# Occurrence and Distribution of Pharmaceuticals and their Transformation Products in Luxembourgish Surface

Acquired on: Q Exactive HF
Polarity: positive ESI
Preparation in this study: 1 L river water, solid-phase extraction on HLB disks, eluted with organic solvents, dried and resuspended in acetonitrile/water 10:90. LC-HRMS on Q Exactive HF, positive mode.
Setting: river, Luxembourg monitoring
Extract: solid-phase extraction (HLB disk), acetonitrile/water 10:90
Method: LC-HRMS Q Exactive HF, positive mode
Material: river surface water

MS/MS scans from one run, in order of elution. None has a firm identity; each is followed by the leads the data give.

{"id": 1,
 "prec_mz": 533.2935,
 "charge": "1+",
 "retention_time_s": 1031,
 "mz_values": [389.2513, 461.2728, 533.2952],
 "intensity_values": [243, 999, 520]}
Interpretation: Likely formula C24H46O11 ([M+Na]+, ion C24H46NaO11+).
Peak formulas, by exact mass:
- 389.2513 C18H38NaO7+ loss of C6H8O4
- 461.2728 C21H42NaO9+ loss of C3H4O2
- 533.2952 C24H46NaO11+ (precursor)

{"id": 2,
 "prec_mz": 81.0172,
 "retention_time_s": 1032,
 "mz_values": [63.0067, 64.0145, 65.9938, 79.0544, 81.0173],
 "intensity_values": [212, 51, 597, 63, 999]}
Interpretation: Mass differences fit H2O to 63.0067. No formula scored well. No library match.

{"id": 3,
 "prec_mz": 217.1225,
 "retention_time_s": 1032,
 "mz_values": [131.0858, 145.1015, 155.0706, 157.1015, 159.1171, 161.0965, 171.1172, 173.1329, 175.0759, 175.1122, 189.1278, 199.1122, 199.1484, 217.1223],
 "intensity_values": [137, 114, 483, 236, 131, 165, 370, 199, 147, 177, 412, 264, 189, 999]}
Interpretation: Composition C14H17O2+; not identified further.
Peak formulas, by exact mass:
- 131.0858 C10H11+ loss of C4H6O2
- 145.1015 C11H13+ loss of C3H4O2
- 157.1015 C12H13+ loss of C2H4O2
- 159.1171 C12H15+ loss of C2H2O2
- 161.0965 C11H13O+ loss of C3H4O
- 171.1172 C13H15+ loss of CH2O2
- 173.1329 C13H17+ loss of CO2
- 175.0759 C11H11O2+ loss of C3H6
- 175.1122 C12H15O+ loss of C2H2O
- 189.1278 C13H17O+ loss of CO
- 199.1122 C14H15O+ loss of H2O
- 217.1223 C14H17O2+ (precursor)

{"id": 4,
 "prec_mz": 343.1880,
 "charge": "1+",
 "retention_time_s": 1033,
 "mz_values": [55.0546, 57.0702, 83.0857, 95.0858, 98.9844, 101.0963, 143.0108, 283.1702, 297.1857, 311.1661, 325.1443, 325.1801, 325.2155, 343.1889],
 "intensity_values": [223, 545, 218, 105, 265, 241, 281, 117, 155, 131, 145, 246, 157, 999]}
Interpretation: Likely formula C14H31O7P ([M+H]+, ion C14H32O7P+).
Peak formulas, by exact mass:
- 55.0546 C4H7+
- 57.0702 C4H9+
- 83.0857 C6H11+
- 95.0858 C7H11+
- 98.9844 H4O4P+
- 101.0963 C6H13O+
- 143.0108 C2H8O5P+
- 343.1889 C14H32O7P+ (precursor)
Structure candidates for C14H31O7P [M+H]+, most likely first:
- 0.19 bis(2-butoxyethyl) 2-hydroxyethyl phosphate, CCCCOCCOP(=O)(OCCO)OCCOCCCC
- 0.05 CCCCOCCOCCOP(=O)(O)OCCOCCCC (in silico)
- 0.76 none of these

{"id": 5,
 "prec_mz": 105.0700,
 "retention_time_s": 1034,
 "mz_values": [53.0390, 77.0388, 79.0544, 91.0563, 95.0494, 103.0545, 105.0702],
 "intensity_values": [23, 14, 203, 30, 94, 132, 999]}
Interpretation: Composition C8H9+; not identified further.

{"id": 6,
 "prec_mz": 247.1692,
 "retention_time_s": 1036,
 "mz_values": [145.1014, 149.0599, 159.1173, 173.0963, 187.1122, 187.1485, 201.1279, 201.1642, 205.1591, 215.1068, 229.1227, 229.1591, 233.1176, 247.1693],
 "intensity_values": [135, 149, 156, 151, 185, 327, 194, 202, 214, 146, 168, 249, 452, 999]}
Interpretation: Composition C16H23O2+; not identified further.
Peak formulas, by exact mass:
- 145.1014 C11H13+ loss of C5H10O2
- 149.0599 C9H9O2+ loss of C7H14
- 159.1173 C12H15+ loss of C4H8O2
- 173.0963 C12H13O+ loss of C4H10O
- 187.1122 C13H15O+ loss of C3H8O
- 187.1485 C14H19+ loss of C2H4O2
- 201.1279 C14H17O+ loss of C2H6O
- 201.1642 C15H21+ loss of CH2O2
- 205.1591 C14H21O+ loss of C2H2O
- 229.1591 C16H21O+ loss of H2O
- 247.1693 C16H23O2+ (precursor)

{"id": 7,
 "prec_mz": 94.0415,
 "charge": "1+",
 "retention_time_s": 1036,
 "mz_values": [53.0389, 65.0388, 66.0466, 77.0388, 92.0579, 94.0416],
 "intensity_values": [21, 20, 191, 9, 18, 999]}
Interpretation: Mass differences fit CO to 66.0466. Small ions: 65.0388 C5H5+, 53.0389 C4H5+. No formula scored well. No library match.

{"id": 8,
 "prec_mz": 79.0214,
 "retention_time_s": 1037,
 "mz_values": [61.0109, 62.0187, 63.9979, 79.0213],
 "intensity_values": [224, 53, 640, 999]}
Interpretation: Best structure, with high confidence: Dimethyl sulfoxide, C[S+](C)[O-] (C2H6OS, [M+H]+).
Peak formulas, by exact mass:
- 61.0109 C2H5S+ loss of H2O
- 79.0213 C2H7OS+ (precursor)
Structure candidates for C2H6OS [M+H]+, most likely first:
- 0.90 Dimethyl sulfoxide, C[S+](C)[O-]
- 0.10 none of these

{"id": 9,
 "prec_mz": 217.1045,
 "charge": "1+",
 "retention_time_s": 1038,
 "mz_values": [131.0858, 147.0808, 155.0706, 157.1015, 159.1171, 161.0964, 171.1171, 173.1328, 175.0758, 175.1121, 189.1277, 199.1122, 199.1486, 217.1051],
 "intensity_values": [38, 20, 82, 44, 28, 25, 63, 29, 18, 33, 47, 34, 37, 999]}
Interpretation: Small ions: 171.1171 C13H15+, 159.1171 C12H15+, 157.1015 C12H13+, 131.0858 C10H11+. No formula scored well. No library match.

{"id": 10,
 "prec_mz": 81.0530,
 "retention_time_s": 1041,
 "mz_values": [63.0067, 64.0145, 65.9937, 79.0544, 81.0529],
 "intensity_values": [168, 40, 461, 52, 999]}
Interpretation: Tentative composition C5H6N+. The selected precursor is its M+1 isotope peak.

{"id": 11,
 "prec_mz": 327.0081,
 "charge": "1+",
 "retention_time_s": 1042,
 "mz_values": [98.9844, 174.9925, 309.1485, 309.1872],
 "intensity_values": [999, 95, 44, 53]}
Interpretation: Tentative composition C9H19Cl3O4P+.
Structure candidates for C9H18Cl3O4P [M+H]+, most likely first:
- 0.36 Tris(2-chloropropyl) phosphate, CC(Cl)COP(=O)(OCC(C)Cl)OCC(C)Cl
- 0.17 Tris(1-chloro-2-propyl)phosphate, CC(CCl)OP(=O)(OC(C)CCl)OC(C)CCl
- 0.06 bis(1-chloropropan-2-yl) 2-chloropropyl phosphate, CC(Cl)COP(=O)(OC(C)CCl)OC(C)CCl
- 0.04 1-chloropropan-2-yl bis(2-chloropropyl) phosphate, CC(Cl)COP(=O)(OCC(C)Cl)OC(C)CCl
- 0.04 Tris(3-chloropropyl) phosphate, O=P(OCCCCl)(OCCCCl)OCCCCl
- 0.33 none of these

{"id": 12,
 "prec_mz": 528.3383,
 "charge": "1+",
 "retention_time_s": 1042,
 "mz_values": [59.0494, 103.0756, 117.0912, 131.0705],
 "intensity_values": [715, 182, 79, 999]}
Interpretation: Likely formula C24H46O11 ([M+NH4]+, ion C24H50NO11+).
Peak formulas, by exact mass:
- 59.0494 C3H7O+
- 103.0756 C5H11O2+
- 117.0912 C6H13O2+
- 131.0705 C6H11O3+

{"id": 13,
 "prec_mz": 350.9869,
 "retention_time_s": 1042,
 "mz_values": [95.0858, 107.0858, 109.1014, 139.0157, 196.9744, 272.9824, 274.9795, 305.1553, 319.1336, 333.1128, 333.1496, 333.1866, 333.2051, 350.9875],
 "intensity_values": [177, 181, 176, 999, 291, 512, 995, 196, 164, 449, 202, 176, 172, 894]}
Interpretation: Small ions: 109.1014 C8H13+, 107.0858 C8H11+, 95.0858 C7H11+. No formula scored well. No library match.

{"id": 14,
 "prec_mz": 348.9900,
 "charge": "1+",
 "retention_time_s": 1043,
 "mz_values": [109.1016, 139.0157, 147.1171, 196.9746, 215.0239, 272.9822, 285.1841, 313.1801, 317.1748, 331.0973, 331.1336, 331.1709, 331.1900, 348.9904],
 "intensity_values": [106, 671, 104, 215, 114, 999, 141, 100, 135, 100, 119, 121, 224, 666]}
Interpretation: [M+Na]+ of C9H18Cl3O4P; probably Tris(1-chloro-2-propyl)phosphate, CC(CCl)OP(=O)(OC(C)CCl)OC(C)CCl or a near isomer.

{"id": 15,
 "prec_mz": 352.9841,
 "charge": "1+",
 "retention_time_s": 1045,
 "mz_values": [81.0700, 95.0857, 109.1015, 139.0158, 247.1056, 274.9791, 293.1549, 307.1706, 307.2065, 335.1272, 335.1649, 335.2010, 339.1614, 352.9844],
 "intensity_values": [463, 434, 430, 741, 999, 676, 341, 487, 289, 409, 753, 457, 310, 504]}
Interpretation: Likely inorganic or metal-containing ion. A better scan would help confirm this.

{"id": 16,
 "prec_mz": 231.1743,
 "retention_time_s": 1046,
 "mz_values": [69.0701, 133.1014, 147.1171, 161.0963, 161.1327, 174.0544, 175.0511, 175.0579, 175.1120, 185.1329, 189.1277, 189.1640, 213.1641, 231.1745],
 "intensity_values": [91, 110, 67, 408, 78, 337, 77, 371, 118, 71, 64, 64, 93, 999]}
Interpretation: Likely formula C16H24O2 ([M+H-H2O]+, ion C16H23O+). A better scan would help confirm this.
Peak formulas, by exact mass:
- 69.0701 C5H9+ loss of C11H14O
- 133.1014 C10H13+ loss of C6H10O
- 147.1171 C11H15+ loss of C5H8O
- 161.0963 C11H13O+ loss of C5H10
- 161.1327 C12H17+ loss of C4H6O
- 175.1120 C12H15O+ loss of C4H8
- 185.1329 C14H17+ loss of C2H6O
- 189.1277 C13H17O+ loss of C3H6
- 189.1640 C14H21+ loss of C2H2O
- 213.1641 C16H21+ loss of H2O
- 231.1745 C16H23O+ (precursor)

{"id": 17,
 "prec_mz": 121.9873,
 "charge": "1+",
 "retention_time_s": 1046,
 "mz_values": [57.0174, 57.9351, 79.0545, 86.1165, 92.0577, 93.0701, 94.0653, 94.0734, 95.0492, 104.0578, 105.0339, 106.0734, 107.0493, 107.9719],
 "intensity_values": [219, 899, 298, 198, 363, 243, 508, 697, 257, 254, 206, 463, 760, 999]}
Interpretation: Likely inorganic or metal-containing ion. A better scan would help confirm this.

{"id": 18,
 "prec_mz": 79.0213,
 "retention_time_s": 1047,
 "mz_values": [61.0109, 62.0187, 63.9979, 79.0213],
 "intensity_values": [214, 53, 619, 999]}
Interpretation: Best structure, with high confidence: Dimethyl sulfoxide, C[S+](C)[O-] (C2H6OS, [M+H]+).
Peak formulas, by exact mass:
- 61.0109 C2H5S+ loss of H2O
- 79.0213 C2H7OS+ (precursor)
Structure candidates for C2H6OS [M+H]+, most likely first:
- 0.90 Dimethyl sulfoxide, C[S+](C)[O-]
- 0.10 none of these

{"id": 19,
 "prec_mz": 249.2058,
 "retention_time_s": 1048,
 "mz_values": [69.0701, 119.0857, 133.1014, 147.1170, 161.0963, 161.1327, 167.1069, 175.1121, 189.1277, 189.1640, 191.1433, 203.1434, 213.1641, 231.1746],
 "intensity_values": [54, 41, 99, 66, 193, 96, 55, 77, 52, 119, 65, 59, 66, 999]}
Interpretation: Tentative composition C13H29O4+. This spectrum alone may not be enough to confirm it. Much of the strong signal is not assigned to this ion.

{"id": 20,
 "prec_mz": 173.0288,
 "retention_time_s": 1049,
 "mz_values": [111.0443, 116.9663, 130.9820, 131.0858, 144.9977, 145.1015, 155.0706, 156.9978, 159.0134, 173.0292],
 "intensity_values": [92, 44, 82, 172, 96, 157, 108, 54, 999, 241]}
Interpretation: Small ions: 111.0443 C6H7O2+. No formula scored well. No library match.

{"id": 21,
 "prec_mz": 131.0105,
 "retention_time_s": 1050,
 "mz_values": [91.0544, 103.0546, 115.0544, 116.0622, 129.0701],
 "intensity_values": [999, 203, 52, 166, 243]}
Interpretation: Likely inorganic or metal-containing ion. A better scan would help confirm this.

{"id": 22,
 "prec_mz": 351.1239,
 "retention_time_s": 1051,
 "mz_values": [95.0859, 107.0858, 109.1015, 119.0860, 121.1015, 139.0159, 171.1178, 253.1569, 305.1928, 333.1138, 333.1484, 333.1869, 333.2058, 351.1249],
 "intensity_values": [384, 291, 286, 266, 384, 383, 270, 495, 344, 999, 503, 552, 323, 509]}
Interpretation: Tentative composition C21H19O5+. A better scan would help confirm this.

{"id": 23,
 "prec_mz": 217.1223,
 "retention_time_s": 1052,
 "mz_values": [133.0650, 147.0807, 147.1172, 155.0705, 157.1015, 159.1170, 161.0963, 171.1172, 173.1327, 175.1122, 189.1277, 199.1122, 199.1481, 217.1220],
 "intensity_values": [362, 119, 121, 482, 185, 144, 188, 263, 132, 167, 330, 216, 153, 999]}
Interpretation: Composition C14H17O2+; not identified further.
Peak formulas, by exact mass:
- 133.0650 C9H9O+ loss of C5H8O
- 147.0807 C10H11O+ loss of C4H6O
- 147.1172 C11H15+ loss of C3H2O2
- 157.1015 C12H13+ loss of C2H4O2
- 159.1170 C12H15+ loss of C2H2O2
- 161.0963 C11H13O+ loss of C3H4O
- 171.1172 C13H15+ loss of CH2O2
- 173.1327 C13H17+ loss of CO2
- 175.1122 C12H15O+ loss of C2H2O
- 189.1277 C13H17O+ loss of CO
- 199.1122 C14H15O+ loss of H2O
- 217.1220 C14H17O2+ (precursor)

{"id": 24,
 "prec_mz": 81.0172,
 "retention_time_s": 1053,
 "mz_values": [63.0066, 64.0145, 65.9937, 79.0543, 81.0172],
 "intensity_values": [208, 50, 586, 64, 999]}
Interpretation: Mass differences fit H2O to 63.0066. No formula scored well. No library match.

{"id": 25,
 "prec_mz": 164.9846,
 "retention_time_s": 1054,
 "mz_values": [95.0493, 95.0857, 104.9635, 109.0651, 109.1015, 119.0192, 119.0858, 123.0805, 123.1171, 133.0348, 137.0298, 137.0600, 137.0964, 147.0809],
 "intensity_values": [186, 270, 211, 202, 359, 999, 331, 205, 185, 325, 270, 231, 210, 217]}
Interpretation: Mass differences fit C2H4O2 to 104.9635. No formula scored well. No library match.

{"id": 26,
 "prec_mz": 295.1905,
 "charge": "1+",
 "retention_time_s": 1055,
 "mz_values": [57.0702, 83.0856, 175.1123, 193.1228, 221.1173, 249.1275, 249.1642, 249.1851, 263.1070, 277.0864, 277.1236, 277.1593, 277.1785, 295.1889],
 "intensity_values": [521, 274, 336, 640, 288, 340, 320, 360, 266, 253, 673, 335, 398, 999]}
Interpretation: Composition C17H27O4+; not identified further.
Peak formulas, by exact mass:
- 57.0702 C4H9+
- 83.0856 C6H11+
- 175.1123 C12H15O+ loss of C5H12O3
- 193.1228 C12H17O2+ loss of C5H10O2
- 221.1173 C13H17O3+ loss of C4H10O
- 249.1851 C16H25O2+ loss of CH2O2
- 295.1889 C17H27O4+ (precursor)

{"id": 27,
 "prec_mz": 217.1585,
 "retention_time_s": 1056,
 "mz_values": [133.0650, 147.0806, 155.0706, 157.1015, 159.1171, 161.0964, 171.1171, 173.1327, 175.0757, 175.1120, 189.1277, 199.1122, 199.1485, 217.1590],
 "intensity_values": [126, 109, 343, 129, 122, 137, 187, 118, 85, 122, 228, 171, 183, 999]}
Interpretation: Composition C15H21O+; not identified further.
Peak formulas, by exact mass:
- 133.0650 C9H9O+ loss of C6H12
- 147.0806 C10H11O+ loss of C5H10
- 157.1015 C12H13+ loss of C3H8O
- 159.1171 C12H15+ loss of C3H6O
- 161.0964 C11H13O+ loss of C4H8
- 171.1171 C13H15+ loss of C2H6O
- 173.1327 C13H17+ loss of C2H4O
- 175.1120 C12H15O+ loss of C3H6
- 189.1277 C13H17O+ loss of C2H4
- 199.1485 C15H19+ loss of H2O
- 217.1590 C15H21O+ (precursor)

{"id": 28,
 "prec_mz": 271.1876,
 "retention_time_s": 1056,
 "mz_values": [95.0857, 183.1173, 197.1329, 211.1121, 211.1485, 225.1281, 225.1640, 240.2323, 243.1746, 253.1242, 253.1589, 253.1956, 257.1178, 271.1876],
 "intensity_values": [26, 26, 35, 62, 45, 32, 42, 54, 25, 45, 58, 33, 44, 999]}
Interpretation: No formula scored well. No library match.

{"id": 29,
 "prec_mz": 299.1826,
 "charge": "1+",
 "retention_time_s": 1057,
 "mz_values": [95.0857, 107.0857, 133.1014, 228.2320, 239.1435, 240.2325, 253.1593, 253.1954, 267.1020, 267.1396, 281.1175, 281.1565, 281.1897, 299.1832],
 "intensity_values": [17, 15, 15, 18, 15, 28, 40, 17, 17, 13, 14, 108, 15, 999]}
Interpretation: Small ions: 133.1014 C10H13+, 107.0857 C8H11+, 95.0857 C7H11+. No formula scored well. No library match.
